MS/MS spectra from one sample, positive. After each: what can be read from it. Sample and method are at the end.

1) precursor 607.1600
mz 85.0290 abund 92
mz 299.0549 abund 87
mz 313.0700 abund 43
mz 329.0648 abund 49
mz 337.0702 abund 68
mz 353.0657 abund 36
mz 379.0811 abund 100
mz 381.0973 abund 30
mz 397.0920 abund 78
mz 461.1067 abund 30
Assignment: Tentative formulas, best first: C27H31N2O12S+ (96% of fragment height). Small ions: 85.0290 C4H5O2+. Retention time: 172 s.

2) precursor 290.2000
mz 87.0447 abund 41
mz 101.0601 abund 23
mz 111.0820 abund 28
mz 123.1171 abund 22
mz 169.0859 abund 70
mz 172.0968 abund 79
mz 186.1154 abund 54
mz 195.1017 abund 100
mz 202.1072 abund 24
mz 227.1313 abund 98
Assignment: Small ions: 123.1171 C9H15+, 87.0447 C4H7O2+. Retention time: 169 s.

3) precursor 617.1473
mz 321.0365 abund 11 C16H10NaO6+
mz 333.0369 abund 14 C17H10NaO6+
mz 349.0318 abund 15 C17H10NaO7+
mz 381.0580 abund 21 C18H14NaO8+
mz 435.0688 abund 23 C21H16NaO9+
mz 453.0790 abund 64 C21H18NaO10+
mz 454.0828 abund 18
mz 471.0894 abund 12 C21H20NaO11+
mz 599.1368 abund 17 C27H28NaO14+ loss of H2O
mz 617.1477 abund 100 precursor
Assignment: [M+Na]+ of C27H30O15; probably 2''-O-rhamnosylisoorietin, CC1OC(OC2C(c3c(O)cc4oc(-c5ccc(O)c(O)c5)cc(=O)c4c3O)OC(CO)C(O)C2O)C(O)C(O)C1O or a near isomer. Retention time: 168 s.
Chance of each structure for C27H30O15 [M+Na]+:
  0.33 2''-O-rhamnosylisoorietin, CC1OC(OC2C(c3c(O)cc4oc(-c5ccc(O)c(O)c5)cc(=O)c4c3O)OC(CO)C(O)C2O)C(O)C(O)C1O
  0.04 Orientin 2''-O-rhamnoside, CC1OC(OC2C(c3c(O)cc(O)c4c(=O)cc(-c5ccc(O)c(O)c5)oc34)OC(CO)C(O)C2O)C(O)C(O)C1O
  0.63 other

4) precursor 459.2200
mz 95.0860 abund 17 C7H11+
mz 109.1016 abund 60 C8H13+
mz 119.0872 abund 37
mz 121.1027 abund 12
mz 133.1013 abund 20 C10H13+
mz 135.1169 abund 100 C10H15+
mz 137.0980 abund 12
mz 175.1481 abund 51 C13H19+
mz 193.1588 abund 64 C13H21O+
mz 211.1691 abund 46 C13H23O2+
Assignment: Tentatively CC1=CC(=O)CC(C)(C)C1CCC(C)OC1OC(COC(=O)CC(=O)O)C(O)C(O)C1O or a related isomer (C22H34O10, [M+H]+). Retention time: 177 s.
Chance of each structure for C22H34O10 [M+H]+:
  0.68 CC1=CC(=O)CC(C)(C)C1CCC(C)OC1OC(COC(=O)CC(=O)O)C(O)C(O)C1O
  0.32 other

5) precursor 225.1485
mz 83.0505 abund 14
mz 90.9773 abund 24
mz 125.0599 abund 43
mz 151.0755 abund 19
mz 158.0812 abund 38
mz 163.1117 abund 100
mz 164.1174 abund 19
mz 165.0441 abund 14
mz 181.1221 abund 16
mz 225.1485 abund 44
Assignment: Likely formula C13H20O3 ([M+H]+, ion C13H21O3+). Retention time: 189 s.

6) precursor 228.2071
mz 107.0870 abund 4
mz 109.1027 abund 4
mz 111.0808 abund 8 C7H11O+
mz 153.0931 abund 5
mz 156.1384 abund 100 C9H18NO+ loss of C3H8N2
mz 157.1419 abund 14
mz 169.0882 abund 6
mz 183.1493 abund 99 C10H19N2O+ loss of C2H7N
mz 184.1534 abund 15
mz 196.1080 abund 4
Assignment: Ion formula probably C12H26N3O+. A better scan would help confirm this. Retention time: 170 s.

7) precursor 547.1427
mz 295.0597 abund 42 C17H11O5+
mz 325.0706 abund 50 C18H13O6+
mz 337.0699 abund 57 C19H13O6+
mz 349.0710 abund 45 C20H13O6+
mz 379.0808 abund 57 C21H15O7+
mz 391.0805 abund 100
mz 409.0918 abund 99 C22H17O8+
mz 481.1122 abund 86 C25H21O10+ loss of CH6O3
mz 493.1130 abund 57 C26H21O10+ loss of 3 H2O
mz 511.1230 abund 66 C26H23O11+ loss of 2 H2O
Assignment: Composition C26H27O13+; not identified further. Class: Flavonoids. Retention time: 177 s.

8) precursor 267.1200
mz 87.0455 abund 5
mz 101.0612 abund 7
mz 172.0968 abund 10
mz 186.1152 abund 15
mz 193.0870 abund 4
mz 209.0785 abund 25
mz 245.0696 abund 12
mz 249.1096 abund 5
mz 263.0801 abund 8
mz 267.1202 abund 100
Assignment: Ion formula probably C12H20NaO5+. A better scan would help confirm this. Retention time: 169 s.

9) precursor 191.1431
mz 87.0446 abund 74
mz 107.0859 abund 53 C8H11+ loss of C5H8O
mz 109.1015 abund 62 C8H13+ loss of C5H6O
mz 121.1014 abund 62 C9H13+ loss of C4H6O
mz 123.0806 abund 48 C8H11O+ loss of C5H8
mz 130.0863 abund 42
mz 131.0875 abund 36
mz 135.0805 abund 40 C9H11O+ loss of C4H8
mz 173.1325 abund 57 C13H17+ loss of H2O
mz 191.1430 abund 100 precursor
Assignment: Composition C13H19O+; not identified further. Retention time: 193 s.
Chance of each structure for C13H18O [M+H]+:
  0.32 4-(2,6,6-trimethylcyclohex-2-en-1-ylidene)but-3-en-2-one, CC(=O)C=C=C1C(C)=CCCC1(C)C
  0.07 4-[(E)-but-2-enylidene]-3,5,5-trimethylcyclohex-2-en-1-one, CC=CC=C1C(C)=CC(=O)CC1(C)C
  0.61 other

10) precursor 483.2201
mz 227.0563 abund 2 C10H11O6+
mz 235.1705 abund 2 C15H23O2+
mz 271.0471 abund 4
mz 339.0496 abund 6
mz 397.2188 abund 10 C19H34NaO7+ loss of C3H2O3
mz 398.2275 abund 2
mz 421.2261 abund 2
mz 439.2299 abund 31 C21H36NaO8+ loss of CO2
mz 440.2335 abund 9
mz 483.2198 abund 100 precursor
Assignment: Likely formula C22H36O10 ([M+Na]+, ion C22H36NaO10+). Retention time: 184 s.

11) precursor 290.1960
mz 111.0807 abund 20 C7H11O+
mz 123.1169 abund 23 C9H15+
mz 143.0941 abund 16
mz 153.0930 abund 16
mz 169.0858 abund 67
mz 172.0967 abund 22 C8H14NO3+
mz 185.1172 abund 22 C10H17O3+
mz 195.1016 abund 100 C11H15O3+ loss of C3H13NO2
mz 202.1075 abund 17 C9H16NO4+ loss of C5H12O
mz 227.1313 abund 83
Assignment: Ion formula probably C14H28NO5+. A better scan would help confirm this. Retention time: 174 s.

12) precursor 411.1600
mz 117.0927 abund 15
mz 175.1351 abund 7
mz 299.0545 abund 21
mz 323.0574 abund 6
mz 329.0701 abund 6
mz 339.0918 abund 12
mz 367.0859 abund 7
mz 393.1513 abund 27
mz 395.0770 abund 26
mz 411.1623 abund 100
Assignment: Precursor loses H2O to 393.1513. Retention time: 193 s.

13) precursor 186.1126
mz 84.0449 abund 62 C4H6NO+
mz 85.0289 abund 10 C4H5O2+
mz 86.0613 abund 8
mz 87.0446 abund 35 C4H7O2+ loss of C5H9NO
mz 88.0221 abund 23
mz 101.0601 abund 100 C5H9O2+ loss of C4H7NO
mz 123.9472 abund 8
mz 163.1172 abund 11
mz 163.9402 abund 10
mz 186.1125 abund 31 precursor
Assignment: Ion formula probably C9H16NO3+. Retention time: 181 s.

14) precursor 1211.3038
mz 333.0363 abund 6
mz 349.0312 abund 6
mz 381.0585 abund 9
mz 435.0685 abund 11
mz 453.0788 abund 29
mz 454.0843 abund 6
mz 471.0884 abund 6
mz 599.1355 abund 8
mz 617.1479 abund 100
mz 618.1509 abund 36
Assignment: Composition C54H60NaO30+; not identified further. Some main peaks are unassigned, so the spectrum may be mixed. Retention time: 166 s.

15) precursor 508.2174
mz 121.0649 abund 8 C8H9O+
mz 148.0519 abund 10
mz 149.0598 abund 22 C9H9O2+
mz 177.0546 abund 21 C10H9O3+
mz 181.0858 abund 8 C10H13O3+
mz 191.0703 abund 26 C11H11O3+
mz 209.0807 abund 26 C11H13O4+
mz 237.0756 abund 100 C12H13O5+
mz 238.0833 abund 16 C12H14O5+•
mz 403.0329 abund 8
Assignment: Likely formula C25H30O10 ([M+NH4]+, ion C25H34NO10+). Retention time: 174 s.

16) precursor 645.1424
mz 156.1384 abund 95
mz 209.0843 abund 31
mz 237.0798 abund 15
mz 299.0552 abund 39 C16H11O6+
mz 384.1441 abund 86 C18H24O9+•
mz 435.0684 abund 57 C21H16NaO9+
mz 436.0807 abund 16
mz 438.1630 abund 13
mz 453.0789 abund 31 C21H18NaO10+
mz 645.1442 abund 100 precursor
Assignment: Likely formula C28H30O16 ([M+Na]+, ion C28H30NaO16+). Retention time: 178 s.

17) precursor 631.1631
mz 321.0367 abund 15 C16H10NaO6+
mz 333.0368 abund 17 C17H10NaO6+
mz 349.0318 abund 19 C17H10NaO7+
mz 381.0578 abund 15 C18H14NaO8+
mz 435.0686 abund 26 C21H16NaO9+
mz 453.0790 abund 66 C21H18NaO10+
mz 454.0820 abund 18
mz 599.1366 abund 33 C27H28NaO14+ loss of CH4O
mz 600.1393 abund 12
mz 631.1630 abund 100 precursor
Assignment: Tentatively COc1cc2oc(-c3ccc(O)c(O)c3)cc(=O)c2c(O)c1C1OC(CO)C(O)C(O)C1OC1OC(C)C(O)C(O)C1O or a related isomer (C28H32O15, [M+Na]+). Retention time: 182 s.

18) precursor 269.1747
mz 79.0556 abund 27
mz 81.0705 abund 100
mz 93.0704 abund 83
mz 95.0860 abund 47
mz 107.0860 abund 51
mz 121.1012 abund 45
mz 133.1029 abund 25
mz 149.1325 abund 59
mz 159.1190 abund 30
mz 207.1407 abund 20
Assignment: Tentative formulas, best first: C15H25O4+ (59% of fragment height). The first would be C15H24O4 as [M+H]+. Assuming C15H25O4+: fragment formulas: 149.1325 C11H17+, 121.1012 C9H13+, 107.0860 C8H11+, 95.0860 C7H11+, 93.0704 C7H9+, 81.0705 C6H9+. Retention time: 197 s.

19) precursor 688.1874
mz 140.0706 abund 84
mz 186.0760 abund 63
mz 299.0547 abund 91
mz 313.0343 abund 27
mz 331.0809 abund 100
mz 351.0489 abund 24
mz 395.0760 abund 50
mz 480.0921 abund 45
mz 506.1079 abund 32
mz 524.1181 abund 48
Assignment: Tentative formulas, best first: C32H34NO16+ (92% of fragment height). Assuming C32H34NO16+: fragment formulas: 524.1181 C26H22NO11+, 506.1079 C26H20NO10+, 480.0921 C24H18NO10+, 395.0760 C21H15O8+, 331.0809 C17H15O7+, 313.0343 C16H9O7+, 299.0547 C16H11O6+, 186.0760 C8H12NO4+. Retention time: 174 s.

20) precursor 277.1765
mz 81.0711 abund 4
mz 86.0613 abund 4
mz 87.0446 abund 64 C4H7O2+
mz 93.0710 abund 2
mz 109.1029 abund 5
mz 125.0614 abund 5
mz 149.0254 abund 5
mz 158.0833 abund 10 C10H10N2+•
mz 172.0968 abund 100 C8H14NO3+
mz 173.1008 abund 11
Assignment: Ion formula probably C12H25N2O5+. Retention time: 179 s.

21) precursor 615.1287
mz 85.0295 abund 11 C4H5O2+
mz 237.0799 abund 31
mz 351.0517 abund 18 C19H11O7+
mz 363.0544 abund 28 C11H16NaO12+
mz 379.0426 abund 100 C18H12NaO8+
mz 380.0527 abund 21
mz 381.0652 abund 40 C11H18NaO13+
mz 453.0892 abund 30 C16H21O15+
mz 525.1003 abund 87 C24H22NaO12+ loss of C3H6O3
mz 526.1146 abund 31 C26H22O12+•
Assignment: Likely formula C27H28O15 ([M+Na]+, ion C27H28NaO15+). This ion alone may not settle the call. Retention time: 181 s.

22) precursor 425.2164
mz 81.0341 abund 37 C5H5O+
mz 85.0299 abund 25
mz 97.0299 abund 25
mz 99.0446 abund 17 C5H7O2+
mz 109.0287 abund 98 C6H5O2+
mz 127.0391 abund 100 C6H7O3+
mz 128.0441 abund 10
mz 195.1748 abund 14 C13H23O+
mz 213.0430 abund 21
mz 339.0927 abund 10
Assignment: Ion formula probably C22H33O8+. This ion alone may not settle the call. Retention time: 185 s.

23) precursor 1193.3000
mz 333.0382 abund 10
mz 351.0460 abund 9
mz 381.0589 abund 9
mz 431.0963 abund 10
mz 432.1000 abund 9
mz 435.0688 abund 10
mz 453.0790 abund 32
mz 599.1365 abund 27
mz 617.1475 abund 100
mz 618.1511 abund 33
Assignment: Ion formula probably C54H58NaO29+. This ion alone may not settle the call. Some main peaks are unassigned, so the spectrum may be mixed. Retention time: 169 s.

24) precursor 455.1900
mz 107.0860 abund 6 C8H11+
mz 121.1030 abund 4
mz 133.0650 abund 5 C9H9O+
mz 133.1014 abund 10 C10H13+
mz 137.0979 abund 4
mz 149.1345 abund 5
mz 151.1117 abund 11 C10H15O+
mz 191.1430 abund 25 C13H19O+
mz 209.1569 abund 17
mz 455.1880 abund 100 precursor
Assignment: Tentatively 1,4,7,14,17,20-hexaoxacyclohexacosane-8,13,21,26-tetrone, O=C1CCCCC(=O)OCCOCCOC(=O)CCCCC(=O)OCCOCCO1 (C20H32O10, [M+Na]+). Class: Carboxylic acids and derivatives. This ion alone may not settle the call. Retention time: 177 s.

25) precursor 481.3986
mz 81.0710 abund 4 C6H9+
mz 84.0822 abund 7
mz 89.0611 abund 9
mz 123.1170 abund 13 C9H15+
mz 140.1434 abund 51 C9H18N+
mz 141.1485 abund 7
mz 285.1746 abund 3
mz 342.2702 abund 14
mz 439.2359 abund 7
mz 481.3994 abund 100 precursor
Assignment: Tentatively Bis(2,2,6,6-tetramethyl-4-piperidyl)sebacate, CC1(C)CC(OC(=O)CCCCCCCCC(=O)OC2CC(C)(C)NC(C)(C)C2)CC(C)(C)N1 (C28H52N2O4, [M+H]+). A better scan would help confirm this. Retention time: 191 s.
Chance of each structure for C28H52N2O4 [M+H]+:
  0.57 Bis(2,2,6,6-tetramethyl-4-piperidyl)sebacate, CC1(C)CC(OC(=O)CCCCCCCCC(=O)OC2CC(C)(C)NC(C)(C)C2)CC(C)(C)N1
  0.03 CCCCCCCC(C(=O)OC1CC(C)(C)NC(C)(C)C1)C(=O)OC1CC(C)(C)NC(C)(C)C1
  0.40 other

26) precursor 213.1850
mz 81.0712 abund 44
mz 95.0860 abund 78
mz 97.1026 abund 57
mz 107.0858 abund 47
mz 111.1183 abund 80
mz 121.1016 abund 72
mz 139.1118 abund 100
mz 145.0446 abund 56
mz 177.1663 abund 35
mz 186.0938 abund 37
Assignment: Composition C13H25O2+; not identified further. A better scan would help confirm this. Retention time: 186 s.

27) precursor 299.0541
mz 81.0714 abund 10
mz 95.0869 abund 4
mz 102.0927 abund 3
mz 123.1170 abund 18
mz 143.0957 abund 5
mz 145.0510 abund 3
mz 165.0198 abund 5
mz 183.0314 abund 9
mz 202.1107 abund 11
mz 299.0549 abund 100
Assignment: Ion formula probably C16H11O6+. This ion alone may not settle the call. Retention time: 170 s.

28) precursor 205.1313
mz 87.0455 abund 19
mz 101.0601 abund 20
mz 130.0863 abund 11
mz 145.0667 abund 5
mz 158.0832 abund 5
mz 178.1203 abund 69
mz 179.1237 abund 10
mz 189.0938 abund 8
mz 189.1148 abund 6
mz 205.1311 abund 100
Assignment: Ion formula probably C10H18N2NaO+. Retention time: 169 s.

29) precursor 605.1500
mz 85.0290 abund 89 C4H5O2+
mz 157.0495 abund 65 C7H9O4+
mz 299.0547 abund 100 C16H11O6+
mz 329.0655 abund 61 C17H13O7+
mz 367.0809 abund 29 C20H15O7+
mz 369.0600 abund 49 C19H13O8+
mz 395.0758 abund 60 C21H15O8+
mz 397.0914 abund 28 C21H17O8+
mz 413.0867 abund 99 C21H17O9+
mz 431.0973 abund 46 C21H19O10+
Assignment: Likely formula C28H28O15 ([M+H]+, ion C28H29O15+). Class: Flavonoids. Retention time: 180 s.

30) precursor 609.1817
mz 299.0547 abund 66 C16H11O6+
mz 315.0495 abund 65 C16H11O7+
mz 329.0651 abund 19 C17H13O7+
mz 339.0864 abund 35 C19H15O6+
mz 367.0809 abund 50 C20H15O7+
mz 395.0759 abund 100
mz 396.0792 abund 28
mz 413.0863 abund 55 C21H17O9+
mz 427.1020 abund 25 C22H19O9+
mz 431.0968 abund 32 C21H19O10+
Assignment: Composition C28H33O15+; not identified further. Retention time: 183 s.

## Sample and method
Source: Zea mays
MS platform: Q-Exactive
Sample: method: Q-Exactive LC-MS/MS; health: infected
Data set: 3D-Maize I
Keywords: Maize, Metabolomics, LC-MS/MS
MassIVE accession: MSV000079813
